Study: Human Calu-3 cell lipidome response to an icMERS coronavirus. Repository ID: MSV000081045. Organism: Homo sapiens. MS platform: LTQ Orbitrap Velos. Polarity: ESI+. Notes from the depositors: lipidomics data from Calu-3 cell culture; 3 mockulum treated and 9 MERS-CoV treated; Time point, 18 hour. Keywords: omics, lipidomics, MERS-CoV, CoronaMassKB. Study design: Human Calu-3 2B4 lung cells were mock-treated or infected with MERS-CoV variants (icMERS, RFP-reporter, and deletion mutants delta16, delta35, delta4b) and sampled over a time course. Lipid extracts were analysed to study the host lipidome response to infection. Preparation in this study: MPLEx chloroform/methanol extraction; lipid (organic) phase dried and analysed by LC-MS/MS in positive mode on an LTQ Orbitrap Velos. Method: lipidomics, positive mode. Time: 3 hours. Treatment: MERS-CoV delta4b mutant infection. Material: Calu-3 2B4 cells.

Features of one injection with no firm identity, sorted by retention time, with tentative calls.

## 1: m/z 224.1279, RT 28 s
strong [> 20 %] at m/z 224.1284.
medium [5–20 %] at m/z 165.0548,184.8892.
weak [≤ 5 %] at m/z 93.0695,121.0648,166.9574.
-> Tentative composition C12H18NO3+. This spectrum alone may not be enough to confirm it.

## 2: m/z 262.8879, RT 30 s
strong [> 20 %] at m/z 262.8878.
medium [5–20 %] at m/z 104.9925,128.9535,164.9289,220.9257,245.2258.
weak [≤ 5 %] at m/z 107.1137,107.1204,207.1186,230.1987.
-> Likely inorganic or metal-containing ion. This scan alone may not settle the call.

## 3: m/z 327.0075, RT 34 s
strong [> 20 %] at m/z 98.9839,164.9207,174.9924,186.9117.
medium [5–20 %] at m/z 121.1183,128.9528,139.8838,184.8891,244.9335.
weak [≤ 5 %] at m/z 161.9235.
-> Tentative composition C9H19Cl3O4P+. Class: Organic phosphoric acids and derivatives.
Structure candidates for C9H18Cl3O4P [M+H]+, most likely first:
- Tris(1-chloro-2-propyl)phosphate, CC(CCl)OP(=O)(OC(C)CCl)OC(C)CCl 20%
- something else 80%

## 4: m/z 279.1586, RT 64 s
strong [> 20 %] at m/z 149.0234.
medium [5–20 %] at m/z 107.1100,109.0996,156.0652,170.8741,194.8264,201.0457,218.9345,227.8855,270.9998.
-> Likely formula C16H22O4 ([M+H]+, ion C16H23O4+). Class: Benzene and substituted derivatives.
Structure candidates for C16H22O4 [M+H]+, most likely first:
- Dibutyl phthalate, CCCCOC(=O)c1ccccc1C(=O)OCCCC 30%
- Diisobutyl phthalate, CC(C)COC(=O)c1ccccc1C(=O)OCC(C)C 3%
- something else 67%
Annotated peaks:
- m/z 149.0234 C8H5O3+

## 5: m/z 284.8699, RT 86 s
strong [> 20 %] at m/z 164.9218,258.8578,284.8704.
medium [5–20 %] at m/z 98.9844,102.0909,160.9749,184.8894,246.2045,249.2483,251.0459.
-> Likely inorganic or metal-containing ion. This scan alone may not settle the call.

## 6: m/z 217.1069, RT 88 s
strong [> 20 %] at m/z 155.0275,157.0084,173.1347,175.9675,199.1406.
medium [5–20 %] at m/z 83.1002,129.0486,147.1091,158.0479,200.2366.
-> Tentative composition C10H17O5+. This scan alone may not settle the call. Much of the strong signal is not assigned to this ion.

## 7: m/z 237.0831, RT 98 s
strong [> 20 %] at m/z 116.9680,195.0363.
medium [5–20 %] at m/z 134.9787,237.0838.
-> Likely calcium adduct ion: CaC8H21O3S+.

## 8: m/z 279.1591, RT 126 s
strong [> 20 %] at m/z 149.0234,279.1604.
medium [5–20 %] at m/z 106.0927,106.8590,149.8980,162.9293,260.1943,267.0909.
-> Likely formula C16H22O4 ([M+H]+, ion C16H23O4+). Class: Benzene and substituted derivatives. This scan alone may not settle the call.
Structure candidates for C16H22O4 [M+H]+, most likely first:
- Dibutyl phthalate, CCCCOC(=O)c1ccccc1C(=O)OCCCC 24%
- something else 76%
Annotated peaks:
- m/z 149.0234 C8H5O3+
- m/z 279.1604 C16H23O4+ (precursor)

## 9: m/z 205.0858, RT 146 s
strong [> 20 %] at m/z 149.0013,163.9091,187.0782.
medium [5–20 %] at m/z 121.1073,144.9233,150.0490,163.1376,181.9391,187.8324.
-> Likely inorganic or metal-containing ion. This scan alone may not settle the call.

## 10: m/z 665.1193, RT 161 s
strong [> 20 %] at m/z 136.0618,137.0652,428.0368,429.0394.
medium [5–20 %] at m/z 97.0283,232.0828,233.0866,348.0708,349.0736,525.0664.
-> Small ions: 136.0618 C5H6N5+, 97.0283 C5H5O2+. Commonly read as 136.0618 (protonated adenine), though other structures fit. No formula scored well. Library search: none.

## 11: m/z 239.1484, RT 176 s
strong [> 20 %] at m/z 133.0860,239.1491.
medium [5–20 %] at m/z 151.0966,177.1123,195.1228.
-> Tentatively pentaethylene glycol, OCCOCCOCCOCCOCCO (C10H22O6, [M+H]+). Class: Organooxygen compounds.
Structure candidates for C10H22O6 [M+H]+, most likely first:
- pentaethylene glycol, OCCOCCOCCOCCOCCO 68%
- something else 32%
Annotated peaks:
- m/z 133.0860 C6H13O3+
- m/z 151.0966 C6H15O4+ loss of C4H8O2
- m/z 177.1123 C8H17O4+ loss of C2H6O2
- m/z 195.1228 C8H19O5+ loss of C2H4O
- m/z 239.1491 C10H23O6+ (precursor)

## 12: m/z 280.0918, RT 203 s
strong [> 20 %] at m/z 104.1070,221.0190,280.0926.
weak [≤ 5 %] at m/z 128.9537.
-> Likely Glycero-3-phosphocholine, C[N+](C)(C)CCOP(=O)([O-])OCC(O)CO (C8H20NO6P, [M+Na]+). Class: Glycerophospholipids.
Structure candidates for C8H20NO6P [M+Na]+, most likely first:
- Glycero-3-phosphocholine, C[N+](C)(C)CCOP(=O)([O-])OCC(O)CO 71%
- beta-glycerylphosphocholine, C[N+](C)(C)CCOP(=O)([O-])OC(CO)CO 13%
- something else 16%
Annotated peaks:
- m/z 104.1070 C5H14NO+ choline
- m/z 221.0190 C5H11NaO6P+ from *CCOP(=O)([O-])OCC(O)CO
- m/z 280.0926 C8H20NNaO6P+ (precursor)

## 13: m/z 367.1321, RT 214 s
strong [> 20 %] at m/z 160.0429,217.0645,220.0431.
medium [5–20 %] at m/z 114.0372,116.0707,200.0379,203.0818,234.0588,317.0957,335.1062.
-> Likely COC(=O)C(NC(=O)Cc1ccccc1)C1NC(C(=O)O)C(C)(C)S1 (C17H22N2O5S, [M+H]+). Class: Carboxylic acids and derivatives.
Structure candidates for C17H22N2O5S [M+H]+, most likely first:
- COC(=O)C(NC(=O)Cc1ccccc1)C1NC(C(=O)O)C(C)(C)S1 72%
- something else 28%
Annotated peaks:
- m/z 114.0372 C5H8NS+
- m/z 116.0707 C5H10NO2+
- m/z 160.0429 C6H10NO2S+ from *C1NC(C(=O)O)C(C)(C)S1
- m/z 200.0379 C8H10NO3S+
- m/z 203.0818 C11H11N2O2+
- m/z 220.0431 C11H10NO2S+
- m/z 234.0588 C12H12NO2S+
- m/z 317.0957 C16H17N2O3S+ loss of CH6O2
- m/z 335.1062 C16H19N2O4S+ loss of CH4O

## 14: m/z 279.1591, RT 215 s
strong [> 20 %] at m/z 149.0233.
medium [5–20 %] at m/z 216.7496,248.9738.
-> Tentative composition C16H23O4+.
Structure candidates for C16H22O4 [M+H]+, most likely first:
- Dibutyl phthalate, CCCCOC(=O)c1ccccc1C(=O)OCCCC 27%
- something else 73%
Annotated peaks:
- m/z 149.0233 C8H5O3+

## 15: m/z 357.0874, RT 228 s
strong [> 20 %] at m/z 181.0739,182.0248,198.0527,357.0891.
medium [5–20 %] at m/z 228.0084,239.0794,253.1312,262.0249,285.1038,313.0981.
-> [M+Na]+ of C16H18N2O4S; probably Penicillin G, CC1(C)SC2C(NC(=O)Cc3ccccc3)C(=O)N2C1C(=O)O or a near isomer. Class: Peptidomimetics.
Structure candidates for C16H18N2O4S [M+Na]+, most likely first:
- Penicillin G, CC1(C)SC2C(NC(=O)Cc3ccccc3)C(=O)N2C1C(=O)O 89%
- something else 11%
Annotated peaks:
- m/z 181.0739 C10H10N2Na+
- m/z 198.0527 C10H9NNaO2+
- m/z 228.0084 C10H7NNaO2S+
- m/z 239.0794 C12H12N2NaO2+
- m/z 253.1312 C14H18N2NaO+
- m/z 285.1038 C14H18N2NaOS+ loss of C2O3
- m/z 313.0981 C15H18N2NaO2S+ loss of CO2
- m/z 357.0891 C16H18N2NaO4S+ (precursor)

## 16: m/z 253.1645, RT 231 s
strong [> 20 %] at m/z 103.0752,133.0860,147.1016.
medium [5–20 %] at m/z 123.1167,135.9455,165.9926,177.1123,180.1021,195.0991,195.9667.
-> Tentatively 2,5,8,11,14-Pentaoxahexadecan-16-ol, COCCOCCOCCOCCOCCO (C11H24O6, [M+H]+).
Structure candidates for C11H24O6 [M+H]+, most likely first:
- 2,5,8,11,14-Pentaoxahexadecan-16-ol, COCCOCCOCCOCCOCCO 60%
- something else 40%
Annotated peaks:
- m/z 103.0752 C5H11O2+
- m/z 123.1167 C9H15+
- m/z 133.0860 C6H13O3+
- m/z 147.1016 C7H15O3+
- m/z 177.1123 C8H17O4+ loss of C3H8O2

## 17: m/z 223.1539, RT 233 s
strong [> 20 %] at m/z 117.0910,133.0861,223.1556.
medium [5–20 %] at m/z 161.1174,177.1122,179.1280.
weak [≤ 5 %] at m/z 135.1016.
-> Tentatively 3,6,9,12-Tetraoxatetradecan-1-ol, CCOCCOCCOCCOCCO (C10H22O5, [M+H]+). Class: Organooxygen compounds.
Structure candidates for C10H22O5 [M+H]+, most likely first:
- 3,6,9,12-Tetraoxatetradecan-1-ol, CCOCCOCCOCCOCCO 68%
- something else 32%
Annotated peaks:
- m/z 117.0910 C6H13O2+
- m/z 133.0861 C6H13O3+ loss of C4H10O2
- m/z 135.1016 C6H15O3+ loss of C4H8O2
- m/z 161.1174 C8H17O3+ loss of C2H6O2
- m/z 177.1122 C8H17O4+ loss of C2H6O
- m/z 179.1280 C8H19O4+ loss of C2H4O
- m/z 223.1556 C10H23O5+ (precursor)

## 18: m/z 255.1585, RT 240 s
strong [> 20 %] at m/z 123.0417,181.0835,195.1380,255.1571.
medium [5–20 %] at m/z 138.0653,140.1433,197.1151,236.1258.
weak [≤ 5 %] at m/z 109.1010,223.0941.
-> Tentative composition C12H24NaO4+.
Annotated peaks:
- m/z 109.1010 C8H13+
- m/z 123.0417 C5H8NaO2+
- m/z 181.0835 C8H14NaO3+ loss of C4H10O
- m/z 195.1380 C12H19O2+ loss of H5NaO2
- m/z 197.1151 C9H18NaO3+ loss of C3H6O
- m/z 255.1571 C12H24NaO4+ (precursor)

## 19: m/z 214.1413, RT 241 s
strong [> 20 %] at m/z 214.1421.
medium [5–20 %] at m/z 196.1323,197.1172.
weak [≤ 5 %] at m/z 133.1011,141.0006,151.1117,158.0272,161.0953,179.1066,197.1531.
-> Losses from the precursor: H2O to 196.1323. No formula scored well. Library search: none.

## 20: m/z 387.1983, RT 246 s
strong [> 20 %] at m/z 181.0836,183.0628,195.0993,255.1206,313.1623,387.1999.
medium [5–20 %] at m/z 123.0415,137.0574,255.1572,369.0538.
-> Likely formula C17H32O8 ([M+Na]+, ion C17H32NaO8+).
Annotated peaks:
- m/z 123.0415 C5H8NaO2+
- m/z 137.0574 C6H10NaO2+
- m/z 181.0836 C8H14NaO3+
- m/z 183.0628 C7H12NaO4+
- m/z 195.0993 C9H16NaO3+
- m/z 255.1206 C11H20NaO5+
- m/z 255.1572 C12H24NaO4+
- m/z 313.1623 C14H26NaO6+ loss of C3H6O2
- m/z 387.1999 C17H32NaO8+ (precursor)

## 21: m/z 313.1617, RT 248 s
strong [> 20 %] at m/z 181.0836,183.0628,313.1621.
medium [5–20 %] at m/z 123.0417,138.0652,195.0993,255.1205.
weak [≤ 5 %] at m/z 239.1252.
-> Likely formula C14H26O6 ([M+Na]+, ion C14H26NaO6+).
Annotated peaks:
- m/z 123.0417 C5H8NaO2+
- m/z 181.0836 C8H14NaO3+
- m/z 183.0628 C7H12NaO4+
- m/z 195.0993 C9H16NaO3+
- m/z 239.1252 C11H20NaO4+ loss of C3H6O2
- m/z 255.1205 C11H20NaO5+ loss of C3H6O
- m/z 313.1621 C14H26NaO6+ (precursor)

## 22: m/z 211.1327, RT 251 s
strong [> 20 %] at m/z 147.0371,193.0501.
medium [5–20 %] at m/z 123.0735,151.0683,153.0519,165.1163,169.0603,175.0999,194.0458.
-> Ion formula C12H19O3+; adduct and structure open. This scan alone may not settle the call. Much of the strong signal is not assigned to this ion.

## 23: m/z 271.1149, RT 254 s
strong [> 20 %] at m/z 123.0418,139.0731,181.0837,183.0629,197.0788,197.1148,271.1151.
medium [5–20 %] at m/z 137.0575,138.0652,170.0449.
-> Losses from the precursor: C2H2O3 to 197.1148, C5H8O4 to 139.0731. No formula scored well. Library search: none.

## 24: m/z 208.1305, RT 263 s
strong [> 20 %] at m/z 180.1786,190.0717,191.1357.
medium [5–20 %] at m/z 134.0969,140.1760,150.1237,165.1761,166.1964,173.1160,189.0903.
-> Small ions: 150.1237 C5H16N3O2+, 134.0969 C9H12N+. No formula scored well. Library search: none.

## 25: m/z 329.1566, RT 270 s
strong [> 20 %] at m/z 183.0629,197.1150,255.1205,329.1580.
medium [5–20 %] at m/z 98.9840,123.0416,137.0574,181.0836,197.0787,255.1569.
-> Losses from the precursor: C2H2O3 to 255.1569, C5H8O4 to 197.1150. Tentative formulas, best first: C14H26NaO7+ (score 0.11, explains 96%). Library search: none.

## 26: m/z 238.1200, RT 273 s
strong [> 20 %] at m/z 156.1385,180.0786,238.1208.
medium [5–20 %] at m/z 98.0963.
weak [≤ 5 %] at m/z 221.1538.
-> Small ions: 156.1385 C9H18NO+, 98.0963 C6H12N+. Tentative formulas, best first: C9H21NO4P+ (score 0.15, explains 83%). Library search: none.

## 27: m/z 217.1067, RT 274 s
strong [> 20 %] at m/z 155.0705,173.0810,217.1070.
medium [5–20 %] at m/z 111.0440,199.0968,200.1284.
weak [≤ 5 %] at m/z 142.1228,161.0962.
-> Tentative composition C10H17O5+. This spectrum alone may not be enough to confirm it.
Structure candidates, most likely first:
- Lactone G (AA-DEG), O=C1CCCCC(=O)OCCOCCO1 as [M+H]+ 23%
- bis(2-hydroxyethyl) hexanedioate, O=C(CCCCC(=O)OCCO)OCCO as [M+H-H2O]+ 9%
- something else 68%
Annotated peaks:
- m/z 111.0440 C6H7O2+
- m/z 155.0705 C8H11O3+ loss of C2H6O2
- m/z 173.0810 C8H13O4+ loss of C2H4O
- m/z 199.0968 C10H15O4+ loss of H2O
- m/z 217.1070 C10H17O5+ (precursor)

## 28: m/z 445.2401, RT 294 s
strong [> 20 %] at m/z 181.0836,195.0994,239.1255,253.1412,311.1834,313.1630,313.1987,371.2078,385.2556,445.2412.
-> Tentative composition C20H38NaO9+.
Annotated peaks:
- m/z 181.0836 C8H14NaO3+
- m/z 195.0994 C9H16NaO3+
- m/z 239.1255 C11H20NaO4+
- m/z 253.1412 C12H22NaO4+
- m/z 311.1834 C15H28NaO5+
- m/z 313.1630 C14H26NaO6+
- m/z 313.1987 C15H30NaO5+
- m/z 371.2078 C19H31O7+ loss of CH7NaO2
- m/z 445.2412 C20H38NaO9+ (precursor)

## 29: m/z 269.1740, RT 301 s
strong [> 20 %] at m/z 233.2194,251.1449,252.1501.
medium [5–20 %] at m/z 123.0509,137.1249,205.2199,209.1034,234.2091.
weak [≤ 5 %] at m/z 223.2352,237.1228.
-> Ion formula C15H25O4+; adduct and structure open. This scan alone may not settle the call. Much of the strong signal is not assigned to this ion.

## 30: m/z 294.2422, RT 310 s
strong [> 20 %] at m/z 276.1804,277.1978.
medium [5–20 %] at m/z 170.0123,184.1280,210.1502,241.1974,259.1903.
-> Tentative composition C18H32NO2+. Much of the strong signal is not assigned to this ion.

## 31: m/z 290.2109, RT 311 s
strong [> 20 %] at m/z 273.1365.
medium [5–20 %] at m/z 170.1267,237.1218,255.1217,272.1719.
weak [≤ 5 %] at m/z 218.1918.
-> Ion formula C18H28NO2+; adduct and structure open. This scan alone may not settle the call. Much of the strong signal is not assigned to this ion.

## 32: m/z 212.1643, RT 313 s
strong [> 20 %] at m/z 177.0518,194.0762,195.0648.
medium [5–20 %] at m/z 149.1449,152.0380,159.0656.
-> Ion formula C12H22NO2+; adduct and structure open. This scan alone may not settle the call. Much of the strong signal is not assigned to this ion.

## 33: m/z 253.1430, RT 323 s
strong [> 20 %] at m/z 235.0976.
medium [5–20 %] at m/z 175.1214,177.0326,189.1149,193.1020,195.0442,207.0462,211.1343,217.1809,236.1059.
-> Ion formula C14H21O4+; adduct and structure open. This scan alone may not settle the call. Much of the strong signal is not assigned to this ion.

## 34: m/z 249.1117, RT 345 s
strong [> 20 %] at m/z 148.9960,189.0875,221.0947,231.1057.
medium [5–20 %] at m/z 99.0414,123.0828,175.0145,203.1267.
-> Ion formula C14H17O4+; adduct and structure open. This scan alone may not settle the call. Much of the strong signal is not assigned to this ion.
